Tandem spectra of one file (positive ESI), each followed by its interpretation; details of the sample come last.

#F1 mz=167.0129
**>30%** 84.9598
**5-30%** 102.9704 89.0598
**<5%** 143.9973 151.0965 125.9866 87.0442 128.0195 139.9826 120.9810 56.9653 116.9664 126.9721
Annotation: Reads as inorganic or metal-containing ion. (p = 0.80). tR 0.6 min.

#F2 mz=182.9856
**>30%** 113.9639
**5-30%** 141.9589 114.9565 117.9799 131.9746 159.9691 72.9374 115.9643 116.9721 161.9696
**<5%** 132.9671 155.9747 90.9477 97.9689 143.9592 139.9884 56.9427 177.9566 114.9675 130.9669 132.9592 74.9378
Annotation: Reads as inorganic or metal-containing ion. (p = 0.80). tR 0.6 min.

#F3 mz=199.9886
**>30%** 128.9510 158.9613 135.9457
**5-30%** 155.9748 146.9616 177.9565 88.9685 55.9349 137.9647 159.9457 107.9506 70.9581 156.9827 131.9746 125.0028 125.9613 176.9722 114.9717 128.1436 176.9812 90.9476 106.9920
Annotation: Reads as inorganic or metal-containing ion. (p = 0.80). tR 0.6 min.

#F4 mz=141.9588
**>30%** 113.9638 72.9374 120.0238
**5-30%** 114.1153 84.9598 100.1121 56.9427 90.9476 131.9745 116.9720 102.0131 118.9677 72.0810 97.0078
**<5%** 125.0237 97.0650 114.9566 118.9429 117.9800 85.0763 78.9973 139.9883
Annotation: Reads as inorganic or metal-containing ion. (p = 0.80). tR 0.6 min.

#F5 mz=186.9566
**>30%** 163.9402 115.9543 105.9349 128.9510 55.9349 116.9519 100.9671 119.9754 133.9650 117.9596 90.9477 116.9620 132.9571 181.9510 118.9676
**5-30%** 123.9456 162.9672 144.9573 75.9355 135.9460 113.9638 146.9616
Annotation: Reads as inorganic or metal-containing ion. (p = 0.80). tR 0.7 min.

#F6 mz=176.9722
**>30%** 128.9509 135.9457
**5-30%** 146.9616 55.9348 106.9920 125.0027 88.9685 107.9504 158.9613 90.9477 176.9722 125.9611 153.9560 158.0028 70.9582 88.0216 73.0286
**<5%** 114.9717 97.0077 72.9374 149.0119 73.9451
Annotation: Reads as inorganic or metal-containing ion. (p = 0.80). tR 0.7 min.

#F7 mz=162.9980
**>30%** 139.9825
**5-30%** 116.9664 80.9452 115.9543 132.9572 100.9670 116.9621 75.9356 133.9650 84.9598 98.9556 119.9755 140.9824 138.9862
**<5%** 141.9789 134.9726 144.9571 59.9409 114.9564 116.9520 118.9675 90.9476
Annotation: Reads as inorganic or metal-containing ion. (p = 0.65). tR 0.7 min.

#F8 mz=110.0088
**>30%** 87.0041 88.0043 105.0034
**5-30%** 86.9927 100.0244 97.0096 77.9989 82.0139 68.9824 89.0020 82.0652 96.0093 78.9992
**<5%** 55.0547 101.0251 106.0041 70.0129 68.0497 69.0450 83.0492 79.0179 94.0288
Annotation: Reads as magnesium adduct ion (MgC3H4NO2+). (p = 0.94). tR 0.7 min.

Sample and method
Instrument: Q Exactive
Study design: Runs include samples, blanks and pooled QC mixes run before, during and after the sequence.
Run type: blank
Method: middle of sequence
Data set: Laboratory UC Berkeley Metabolomics
Accession: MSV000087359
